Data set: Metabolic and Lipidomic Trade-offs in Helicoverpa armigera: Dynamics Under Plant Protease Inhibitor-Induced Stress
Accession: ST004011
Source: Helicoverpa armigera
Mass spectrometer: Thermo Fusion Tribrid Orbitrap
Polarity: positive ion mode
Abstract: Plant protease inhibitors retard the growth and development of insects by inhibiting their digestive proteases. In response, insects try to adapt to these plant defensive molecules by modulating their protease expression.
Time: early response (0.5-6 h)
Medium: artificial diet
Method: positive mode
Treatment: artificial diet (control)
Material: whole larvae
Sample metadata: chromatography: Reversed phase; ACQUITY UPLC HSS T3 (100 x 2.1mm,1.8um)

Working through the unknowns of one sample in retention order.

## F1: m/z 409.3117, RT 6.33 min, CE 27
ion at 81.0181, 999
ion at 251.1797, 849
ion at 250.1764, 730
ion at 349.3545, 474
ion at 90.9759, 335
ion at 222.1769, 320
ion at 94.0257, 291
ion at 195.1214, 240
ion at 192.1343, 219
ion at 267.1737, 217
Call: No annotation.

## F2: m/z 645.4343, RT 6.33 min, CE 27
ion at 221.1131, 999 C11H18NaO3+
ion at 333.2013, 893 C18H30NaO4+
ion at 263.1236, 779 C13H20NaO4+
ion at 133.0850, 389
ion at 89.0591, 358
ion at 191.1028, 213 C10H16NaO2+
ion at 177.1110, 210
ion at 335.2174, 189 C18H32NaO4+
ion at 387.8588, 166
ion at 407.2245, 163
Call: Ion formula probably C36H62NaO8+. Another ion of the same compound would help confirm this.

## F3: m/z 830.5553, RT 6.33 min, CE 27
ion at 184.0720, 999 C5H15NO4P+
ion at 86.0958, 31
ion at 406.9661, 21
Call: Ion formula probably C44H81NO11P+.
